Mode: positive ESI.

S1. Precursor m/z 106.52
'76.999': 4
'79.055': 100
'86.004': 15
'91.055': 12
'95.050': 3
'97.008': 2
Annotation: Not annotated. Retention 1.9 min.

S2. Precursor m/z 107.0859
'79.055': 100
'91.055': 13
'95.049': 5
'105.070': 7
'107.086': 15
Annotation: By mass alone: 105.070 C8H9+, 91.055 C7H7+, 79.055 C6H7+. Retention 2.5 min.

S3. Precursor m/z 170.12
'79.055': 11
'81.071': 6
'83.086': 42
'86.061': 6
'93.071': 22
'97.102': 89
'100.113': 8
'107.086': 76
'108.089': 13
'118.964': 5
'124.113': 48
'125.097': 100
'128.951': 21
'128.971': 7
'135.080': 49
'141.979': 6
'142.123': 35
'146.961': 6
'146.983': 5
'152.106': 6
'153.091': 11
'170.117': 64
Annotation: By mass alone: 124.113 C8H14N+, 107.086 C8H11+, 100.113 C6H14N+, 97.102 C7H13+, 93.071 C7H9+, 86.061 C4H8NO+, 83.086 C6H11+, 81.071 C6H9+, 79.055 C6H7+. Retention 3.1 min.

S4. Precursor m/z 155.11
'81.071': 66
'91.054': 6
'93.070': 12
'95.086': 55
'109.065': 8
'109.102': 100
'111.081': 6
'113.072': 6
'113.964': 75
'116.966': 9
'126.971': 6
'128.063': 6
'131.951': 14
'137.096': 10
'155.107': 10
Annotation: Unknown. Retention 3.2 min.

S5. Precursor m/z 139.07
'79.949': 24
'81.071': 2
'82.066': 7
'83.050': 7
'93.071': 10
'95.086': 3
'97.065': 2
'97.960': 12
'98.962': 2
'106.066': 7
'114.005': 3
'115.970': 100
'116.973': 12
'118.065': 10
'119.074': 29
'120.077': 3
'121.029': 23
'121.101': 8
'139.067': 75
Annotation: Unassigned. Retention 3.5 min.

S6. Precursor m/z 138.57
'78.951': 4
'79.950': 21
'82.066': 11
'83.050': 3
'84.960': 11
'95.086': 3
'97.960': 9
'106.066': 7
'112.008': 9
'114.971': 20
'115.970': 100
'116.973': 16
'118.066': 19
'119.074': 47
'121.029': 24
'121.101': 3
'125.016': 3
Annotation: No confident match or formula. Retention 3.6 min.

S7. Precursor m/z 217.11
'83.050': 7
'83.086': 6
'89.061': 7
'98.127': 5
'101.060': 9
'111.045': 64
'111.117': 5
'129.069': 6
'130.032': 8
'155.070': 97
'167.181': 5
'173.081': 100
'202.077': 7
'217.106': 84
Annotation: By mass alone: 111.117 C8H15+, 83.086 C6H11+. Retention 3.8 min.

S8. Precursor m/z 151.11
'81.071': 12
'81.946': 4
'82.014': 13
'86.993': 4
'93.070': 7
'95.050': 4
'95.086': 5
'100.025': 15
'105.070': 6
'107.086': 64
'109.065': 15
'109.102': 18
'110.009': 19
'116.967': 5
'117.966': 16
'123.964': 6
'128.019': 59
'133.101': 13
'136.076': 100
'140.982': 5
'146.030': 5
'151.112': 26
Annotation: By mass alone: 133.101 C10H13+, 109.102 C8H13+, 107.086 C8H11+, 105.070 C8H9+, 95.086 C7H11+, 93.070 C7H9+, 81.071 C6H9+. Retention 3.9 min.

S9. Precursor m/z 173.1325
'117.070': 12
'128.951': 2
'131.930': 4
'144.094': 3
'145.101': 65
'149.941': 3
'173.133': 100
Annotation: By mass alone: 117.070 C9H9+. Retention 4.3 min.

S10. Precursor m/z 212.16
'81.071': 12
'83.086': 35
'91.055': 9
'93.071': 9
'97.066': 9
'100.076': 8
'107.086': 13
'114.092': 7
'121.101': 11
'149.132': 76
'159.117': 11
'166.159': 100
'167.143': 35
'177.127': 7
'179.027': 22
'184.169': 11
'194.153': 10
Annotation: Unassigned. Retention 4.3 min.

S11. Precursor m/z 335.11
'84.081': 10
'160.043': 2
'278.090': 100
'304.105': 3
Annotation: By mass alone: 84.081 C5H10N+. Retention 4.5 min.

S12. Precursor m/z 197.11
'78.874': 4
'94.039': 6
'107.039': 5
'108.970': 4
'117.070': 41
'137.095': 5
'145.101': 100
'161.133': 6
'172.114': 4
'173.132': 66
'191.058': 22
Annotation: By mass alone: 161.133 C12H17+. Retention 4.5 min.

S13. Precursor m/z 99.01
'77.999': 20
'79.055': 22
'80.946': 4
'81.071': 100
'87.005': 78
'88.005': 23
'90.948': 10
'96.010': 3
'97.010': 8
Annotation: Not annotated. Retention 4.6 min.

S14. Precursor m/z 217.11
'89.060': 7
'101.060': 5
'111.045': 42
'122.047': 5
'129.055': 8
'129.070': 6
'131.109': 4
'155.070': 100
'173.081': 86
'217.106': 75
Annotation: No confident match or formula. Retention 4.6 min.

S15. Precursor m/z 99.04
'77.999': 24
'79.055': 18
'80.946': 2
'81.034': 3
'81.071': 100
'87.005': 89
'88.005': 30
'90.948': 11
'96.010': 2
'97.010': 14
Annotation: No annotation. Retention 4.9 min.

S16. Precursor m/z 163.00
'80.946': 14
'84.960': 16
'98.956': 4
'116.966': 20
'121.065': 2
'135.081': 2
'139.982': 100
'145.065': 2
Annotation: Likely inorganic or metal-containing ion. Retention 5.2 min.

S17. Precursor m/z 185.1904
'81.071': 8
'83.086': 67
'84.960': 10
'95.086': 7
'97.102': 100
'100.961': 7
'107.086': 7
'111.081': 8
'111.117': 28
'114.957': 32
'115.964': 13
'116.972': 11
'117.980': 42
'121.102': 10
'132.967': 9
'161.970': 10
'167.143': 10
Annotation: By mass alone: 111.117 C8H15+, 97.102 C7H13+, 83.086 C6H11+. Retention 5.2 min.

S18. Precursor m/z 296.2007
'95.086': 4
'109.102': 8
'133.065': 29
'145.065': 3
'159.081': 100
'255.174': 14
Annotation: By mass alone: 109.102 C8H13+. Retention 5.2 min.

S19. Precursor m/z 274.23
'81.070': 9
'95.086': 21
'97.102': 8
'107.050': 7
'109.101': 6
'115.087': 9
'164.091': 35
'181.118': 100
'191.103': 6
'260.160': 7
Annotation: By mass alone: 109.101 C8H13+, 97.102 C7H13+, 95.086 C7H11+, 81.070 C6H9+. Retention 5.2 min.

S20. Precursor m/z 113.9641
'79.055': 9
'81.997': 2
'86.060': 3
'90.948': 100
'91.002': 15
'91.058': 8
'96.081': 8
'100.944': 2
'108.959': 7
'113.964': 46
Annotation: Not annotated. Retention 5.3 min.

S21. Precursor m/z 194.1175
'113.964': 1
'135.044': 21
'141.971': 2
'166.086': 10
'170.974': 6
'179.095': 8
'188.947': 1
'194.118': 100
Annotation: Unassigned. Retention 5.7 min.

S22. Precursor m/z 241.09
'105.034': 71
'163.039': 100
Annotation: Unassigned. Retention 5.9 min.

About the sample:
Acquired on: Q Exactive
Preparation in this study: 137 standards mixed equimolar at 10 uM, serial 1:10 dilutions to 100 pM; analysed on a Q Exactive, injected in triplicate on different days.
Material: mixture of 137 standard compounds
Run type: standard
Method: Q Exactive
Dose: 100 nM
Dataset: 137 Standarts QE No Background
Keywords: Calibration Curve, 137 Standards
